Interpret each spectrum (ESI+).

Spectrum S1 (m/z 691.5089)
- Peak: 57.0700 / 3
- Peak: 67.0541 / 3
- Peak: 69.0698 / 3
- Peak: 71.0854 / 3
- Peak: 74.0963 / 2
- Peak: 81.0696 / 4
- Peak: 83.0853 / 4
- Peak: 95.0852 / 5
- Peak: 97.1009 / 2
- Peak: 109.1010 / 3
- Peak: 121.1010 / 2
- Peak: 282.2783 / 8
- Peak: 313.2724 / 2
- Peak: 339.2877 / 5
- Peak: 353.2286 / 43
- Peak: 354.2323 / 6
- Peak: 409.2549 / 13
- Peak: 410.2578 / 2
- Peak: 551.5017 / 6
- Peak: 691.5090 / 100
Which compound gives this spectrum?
Low-mass fragments fit 109.1010 C8H13+, 97.1009 C7H13+, 95.0852 C7H11+, 83.0853 C6H11+, 81.0696 C6H9+, 74.0963 C4H12N+, 71.0854 C5H11+, 69.0698 C5H9+, 67.0541 C5H7+, 57.0700 C4H9+. It comes off at 540 s.

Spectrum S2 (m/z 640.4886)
- Peak: 306.2782 / 3 [C20H36NO+]
- Peak: 317.2074 / 5 [C18H30NaO3+]
- Peak: 335.2181 / 42 [C18H32NaO4+]
- Peak: 336.2213 / 4
- Peak: 640.4883 / 100 [C38H67NNaO5+ precursor]
Identity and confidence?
Best ion formula, uncertain: C38H67NNaO5+. It comes off at 540 s.

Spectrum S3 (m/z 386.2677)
- Peak: 95.0852 / 8 [C7H11+]
- Peak: 105.0696 / 7 [C8H9+]
- Peak: 119.0852 / 7 [C9H11+]
- Peak: 121.1008 / 5
- Peak: 135.1165 / 5 [C10H15+]
- Peak: 147.1163 / 5 [C11H15+]
- Peak: 170.1171 / 48 [C9H16NO2+]
- Peak: 173.1320 / 31 [C13H17+]
- Peak: 175.1477 / 11 [C13H19+]
- Peak: 182.1171 / 7 [C10H16NO2+]
- Peak: 189.1632 / 7 [C14H21+ (loss of C10H15NO3)]
- Peak: 191.1789 / 17 [C14H23+ (loss of C10H13NO3)]
- Peak: 196.0962 / 9 [C10H14NO3+ (loss of C14H22)]
- Peak: 196.1328 / 26 [C11H18NO2+ (loss of C13H18O)]
- Peak: 199.1477 / 9 [C15H19+ (loss of C9H17NO3)]
- Peak: 214.1068 / 100
- Peak: 215.1101 / 6
- Peak: 217.1583 / 4 [C15H21O+ (loss of C9H15NO2)]
- Peak: 247.1663 / 8
- Peak: 311.1873 / 5
- Peak: 358.2735 / 5 [C23H36NO2+ (loss of CO)]
- Peak: 368.2572 / 60 [C24H34NO2+ (loss of H2O)]
- Peak: 369.2603 / 8
- Peak: 386.2675 / 92 [C24H36NO3+ precursor]
What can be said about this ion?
C24H36NO3+; most likely C24H35NO3 as [M+H]+. No structure assigned. It comes off at 543 s.

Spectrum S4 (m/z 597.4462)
- Peak: 67.0542 / 3 [C5H7+]
- Peak: 69.0698 / 3 [C5H9+]
- Peak: 81.0697 / 7 [C6H9+]
- Peak: 83.0853 / 2 [C6H11+]
- Peak: 93.0696 / 2 [C7H9+]
- Peak: 95.0853 / 5 [C7H11+]
- Peak: 102.0911 / 5
- Peak: 107.0853 / 2 [C8H11+]
- Peak: 109.1010 / 3 [C8H13+]
- Peak: 121.1008 / 2
- Peak: 123.1165 / 6 [C9H15+]
- Peak: 133.1010 / 2 [C10H13+]
- Peak: 135.1165 / 2 [C10H15+]
- Peak: 189.1246 / 5 [C11H18NaO+]
- Peak: 197.0801 / 2 [C10H13O4+]
- Peak: 198.1848 / 5
- Peak: 205.1196 / 4 [C11H18NaO2+]
- Peak: 219.1351 / 10 [C12H20NaO2+]
- Peak: 247.1301 / 3 [C13H20NaO3+]
- Peak: 259.2028 / 4 [C16H28NaO+]
- Peak: 316.2000 / 2 [C18H29NaO3+•]
- Peak: 317.2047 / 3
- Peak: 318.2154 / 12
- Peak: 319.2201 / 2
- Peak: 339.3245 / 5 [C22H43O2+]
- Peak: 396.3827 / 10
- Peak: 397.3861 / 3
- Peak: 597.4470 / 100 [C36H62NaO5+ precursor]
Best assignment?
C36H62NaO5+; most likely C36H62O5 as [M+Na]+. No structure assigned. This scan alone may not settle the call. It comes off at 543 s.
Ranked candidates for C36H62O5 [M+Na]+: CCCCCC=CCC=CCCCCCCCC(=O)OOOC(=O)CCCCCCCC=CCC=CCCCCC, p=0.08; other, p=0.92

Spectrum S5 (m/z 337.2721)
- Peak: 55.0544 / 26 [C4H7+]
- Peak: 57.0337 / 19 [C3H5O+]
- Peak: 57.0700 / 10 [C4H9+]
- Peak: 67.0542 / 48 [C5H7+]
- Peak: 69.0698 / 45 [C5H9+]
- Peak: 81.0697 / 67 [C6H9+]
- Peak: 83.0853 / 30 [C6H11+]
- Peak: 91.0539 / 9 [C7H7+]
- Peak: 93.0696 / 18 [C7H9+]
- Peak: 95.0853 / 56 [C7H11+]
- Peak: 97.1010 / 18 [C7H13+]
- Peak: 107.0852 / 14 [C8H11+]
- Peak: 109.1009 / 31 [C8H13+]
- Peak: 118.9670 / 14
- Peak: 119.0852 / 11 [C9H11+]
- Peak: 121.1010 / 13
- Peak: 123.1164 / 18 [C9H15+]
- Peak: 133.1008 / 12 [C10H13+]
- Peak: 135.1166 / 10 [C10H15+]
- Peak: 141.9829 / 51
- Peak: 182.0808 / 17
- Peak: 196.1114 / 16
- Peak: 229.9590 / 11
- Peak: 231.9542 / 34
- Peak: 240.9908 / 12
- Peak: 293.1710 / 10
- Peak: 315.0642 / 15
- Peak: 337.2731 / 100 [C21H37O3+ precursor]
Annotation?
Tentatively the lipid MG 18:2 (C21H38O4, [M+H-H2O]+). It comes off at 543 s.

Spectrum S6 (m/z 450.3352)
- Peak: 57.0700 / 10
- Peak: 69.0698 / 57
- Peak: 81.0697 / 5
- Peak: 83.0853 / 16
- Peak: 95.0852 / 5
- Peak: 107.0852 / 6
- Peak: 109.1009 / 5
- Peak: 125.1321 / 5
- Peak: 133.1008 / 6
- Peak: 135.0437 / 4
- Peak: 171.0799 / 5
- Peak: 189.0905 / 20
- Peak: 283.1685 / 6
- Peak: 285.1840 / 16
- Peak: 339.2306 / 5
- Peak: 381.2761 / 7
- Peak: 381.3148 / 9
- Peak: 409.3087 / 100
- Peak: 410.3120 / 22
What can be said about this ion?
Tentative formulas, best first: C30H44NO2+, score 0.78. If C30H44NO2+: fragment formulas: 409.3087 C28H41O2+, 381.3148 C27H41O+, 339.2306 C23H31O2+, 285.1840 C19H25O2+, 283.1685 C19H23O2+, 189.0905 C12H13O2+, 171.0799 C12H11O+, 135.0437 C8H7O2+, 133.1008 C10H13+, 125.1321 C9H17+, 109.1009 C8H13+, 107.0852 C8H11+, 95.0852 C7H11+, 83.0853 C6H11+, 81.0697 C6H9+, 69.0698 C5H9+, 57.0700 C4H9+. It comes off at 544 s.

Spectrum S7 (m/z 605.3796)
- Peak: 203.1037 / 7 [C11H16NaO2+]
- Peak: 297.1452 / 6 [C17H22NaO3+]
- Peak: 425.2648 / 71 [C25H38NaO4+ (loss of C11H16O2)]
- Peak: 426.2681 / 10
- Peak: 605.3783 / 100 [C36H54NaO6+ precursor]
What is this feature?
Best ion formula, uncertain: C36H54NaO6+. This scan alone may not settle the call. It comes off at 545 s.

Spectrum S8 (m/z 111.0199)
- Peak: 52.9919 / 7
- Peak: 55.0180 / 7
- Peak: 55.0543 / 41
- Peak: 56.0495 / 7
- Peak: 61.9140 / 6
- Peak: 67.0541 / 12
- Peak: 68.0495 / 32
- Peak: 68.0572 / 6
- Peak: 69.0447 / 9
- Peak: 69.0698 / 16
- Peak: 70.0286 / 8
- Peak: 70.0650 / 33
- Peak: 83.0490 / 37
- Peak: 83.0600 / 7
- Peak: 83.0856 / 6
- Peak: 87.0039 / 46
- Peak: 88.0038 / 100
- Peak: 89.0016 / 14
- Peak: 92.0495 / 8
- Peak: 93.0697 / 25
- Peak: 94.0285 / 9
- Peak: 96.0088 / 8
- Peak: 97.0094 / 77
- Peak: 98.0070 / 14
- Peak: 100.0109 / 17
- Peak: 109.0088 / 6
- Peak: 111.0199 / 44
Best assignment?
Low-mass fragments fit 55.0180 C3H3O+. It comes off at 545 s.

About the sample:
Organism: Alternaria
Acquired on: Q Exactive
Run details: material: fungal culture extract; extract: ethyl acetate; time: 3 weeks; method: C18 reverse phase, positive ESI, Q Exactive
Dataset: Chemical and Genetic Fungal Diversity
Keywords: LCMS, ALTERNARIA
MassIVE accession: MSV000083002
